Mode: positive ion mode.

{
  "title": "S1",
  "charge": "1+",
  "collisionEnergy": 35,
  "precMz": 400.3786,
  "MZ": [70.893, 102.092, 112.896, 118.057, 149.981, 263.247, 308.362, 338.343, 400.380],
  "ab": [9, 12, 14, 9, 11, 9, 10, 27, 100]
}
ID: Ion formula C24H50NO3+; adduct and structure open. Observed at 1.5 min.

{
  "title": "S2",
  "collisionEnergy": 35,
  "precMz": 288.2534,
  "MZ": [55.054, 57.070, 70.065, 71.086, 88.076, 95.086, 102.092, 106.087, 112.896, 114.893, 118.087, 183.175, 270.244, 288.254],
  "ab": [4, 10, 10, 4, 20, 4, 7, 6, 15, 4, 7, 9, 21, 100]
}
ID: Ion C16H34NO3+, likely [M+H]+ of C16H33NO3; structure open. This scan alone may not settle the call. Observed at 1.5 min.
Annotated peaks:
288.254: C16H34NO3+ (precursor)
270.244: C16H32NO2+ loss of H2O
183.175: C12H23O+ loss of C4H11NO2
118.087: C5H12NO2+ loss of C11H22O
106.087: C4H12NO2+ loss of C12H22O
102.092: C5H12NO+ loss of C11H22O2
95.086: C7H11+ loss of C9H23NO3
88.076: C4H10NO+
71.086: C5H11+
70.065: C4H8N+
57.070: C4H9+
55.054: C4H7+
Structure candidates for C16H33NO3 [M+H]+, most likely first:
Lauryl diethanolamide, CCCCCCCCCCCC(=O)N(CCO)CCO (0.22)
N-(1,3-dihydroxybutan-2-yl)dodecanamide, CCCCCCCCCCCC(=O)NC(CO)C(C)O (0.03)
not listed (0.75)

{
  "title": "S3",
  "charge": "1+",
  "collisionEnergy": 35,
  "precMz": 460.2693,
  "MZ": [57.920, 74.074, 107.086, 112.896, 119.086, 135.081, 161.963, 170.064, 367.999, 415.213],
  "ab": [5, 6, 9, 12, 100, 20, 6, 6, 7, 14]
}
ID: Neutral losses: C2H7N to 415.213. Tentative formulas, best first: C26H38NO6+ (score 0.62, explains 58%). Assuming C26H38NO6+: assigned ions: 415.213 C24H31O6+, 135.081 C9H11O+, 119.086 C9H11+, 107.086 C8H11+. Observed at 1.7 min.

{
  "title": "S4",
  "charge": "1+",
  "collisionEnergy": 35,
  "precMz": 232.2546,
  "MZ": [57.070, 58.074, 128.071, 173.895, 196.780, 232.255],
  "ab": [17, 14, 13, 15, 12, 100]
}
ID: Best ion formula, uncertain: C14H32NO+. The selected precursor is its M+2 isotope peak. Observed at 3.2 min.

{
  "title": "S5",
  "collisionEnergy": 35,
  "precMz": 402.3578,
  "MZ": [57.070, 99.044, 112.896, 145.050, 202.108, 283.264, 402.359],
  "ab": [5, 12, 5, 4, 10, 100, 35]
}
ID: Best ion formula, uncertain: C23H48NO4+. Observed at 3.2 min.
Annotated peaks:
402.359: C23H48NO4+ (precursor)
283.264: C18H35O2+ loss of C5H13NO2
145.050: C6H9O4+
99.044: C5H7O2+
57.070: C4H9+

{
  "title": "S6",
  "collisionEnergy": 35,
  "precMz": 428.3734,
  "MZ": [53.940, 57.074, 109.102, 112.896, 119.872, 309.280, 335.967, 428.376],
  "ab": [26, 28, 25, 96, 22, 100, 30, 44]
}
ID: Best ion formula, uncertain: C25H50NO4+. Much of the strong signal is not assigned to this ion. Observed at 3.2 min.

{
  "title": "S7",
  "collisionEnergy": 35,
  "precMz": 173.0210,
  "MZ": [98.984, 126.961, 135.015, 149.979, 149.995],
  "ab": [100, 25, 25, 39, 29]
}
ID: Ion C3H10O6P+, likely [M+H]+ of C3H9O6P; structure open. Much of the strong signal is not assigned to this ion. Observed at 5.5 min.

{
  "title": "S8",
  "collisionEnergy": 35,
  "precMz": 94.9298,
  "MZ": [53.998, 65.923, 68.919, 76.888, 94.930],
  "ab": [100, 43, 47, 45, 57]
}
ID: Likely inorganic or metal-containing ion. Observed at 6.0 min.

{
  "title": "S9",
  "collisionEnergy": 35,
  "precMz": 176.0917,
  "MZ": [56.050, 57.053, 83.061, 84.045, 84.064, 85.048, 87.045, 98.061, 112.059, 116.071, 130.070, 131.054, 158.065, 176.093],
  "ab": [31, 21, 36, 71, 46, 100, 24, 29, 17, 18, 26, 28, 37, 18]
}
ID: Best ion formula, uncertain: C7H14NO4+. The spectrum may be mixed. Observed at 6.1 min.

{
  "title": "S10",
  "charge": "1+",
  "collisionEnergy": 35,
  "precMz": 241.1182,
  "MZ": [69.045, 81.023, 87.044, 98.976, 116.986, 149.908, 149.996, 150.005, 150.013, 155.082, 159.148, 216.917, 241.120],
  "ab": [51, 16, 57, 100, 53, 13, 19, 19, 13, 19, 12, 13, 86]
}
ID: Not annotated. Observed at 6.3 min.

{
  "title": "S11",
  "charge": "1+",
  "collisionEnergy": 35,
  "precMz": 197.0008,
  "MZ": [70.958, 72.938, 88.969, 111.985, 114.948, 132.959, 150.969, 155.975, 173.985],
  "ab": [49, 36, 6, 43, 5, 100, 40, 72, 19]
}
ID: Likely inorganic or metal-containing ion. Observed at 20.1 min.

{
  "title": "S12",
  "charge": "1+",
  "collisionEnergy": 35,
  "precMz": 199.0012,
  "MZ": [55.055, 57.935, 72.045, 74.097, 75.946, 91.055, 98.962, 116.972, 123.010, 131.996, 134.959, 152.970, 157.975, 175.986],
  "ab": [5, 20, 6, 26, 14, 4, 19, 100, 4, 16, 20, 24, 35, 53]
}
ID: Likely inorganic or metal-containing ion. Observed at 20.1 min.

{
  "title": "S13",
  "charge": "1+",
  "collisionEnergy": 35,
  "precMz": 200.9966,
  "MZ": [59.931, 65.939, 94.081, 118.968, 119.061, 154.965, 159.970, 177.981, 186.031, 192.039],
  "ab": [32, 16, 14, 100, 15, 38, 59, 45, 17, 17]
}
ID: Likely inorganic or metal-containing ion. Observed at 20.1 min.

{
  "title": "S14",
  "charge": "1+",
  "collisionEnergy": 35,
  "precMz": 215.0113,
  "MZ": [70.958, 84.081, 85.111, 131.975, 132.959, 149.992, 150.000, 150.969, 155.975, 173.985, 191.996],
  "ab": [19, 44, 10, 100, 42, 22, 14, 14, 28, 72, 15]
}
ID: Likely inorganic or metal-containing ion. Observed at 20.1 min.

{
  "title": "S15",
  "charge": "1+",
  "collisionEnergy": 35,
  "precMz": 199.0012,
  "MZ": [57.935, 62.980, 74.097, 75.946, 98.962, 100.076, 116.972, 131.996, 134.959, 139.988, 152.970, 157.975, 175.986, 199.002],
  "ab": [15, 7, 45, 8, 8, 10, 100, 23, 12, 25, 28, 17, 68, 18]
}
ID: Likely inorganic or metal-containing ion. Observed at 20.4 min.

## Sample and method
Sample origin: Vibrio cholerae
Instrument: Thermo Fusion Orbitrap
Study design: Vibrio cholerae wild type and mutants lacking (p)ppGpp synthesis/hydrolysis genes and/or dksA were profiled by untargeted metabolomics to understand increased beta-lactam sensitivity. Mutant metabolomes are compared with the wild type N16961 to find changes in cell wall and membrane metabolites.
Material: bacterial cells
Strain: N16961 background
Method: hilic pos
Sample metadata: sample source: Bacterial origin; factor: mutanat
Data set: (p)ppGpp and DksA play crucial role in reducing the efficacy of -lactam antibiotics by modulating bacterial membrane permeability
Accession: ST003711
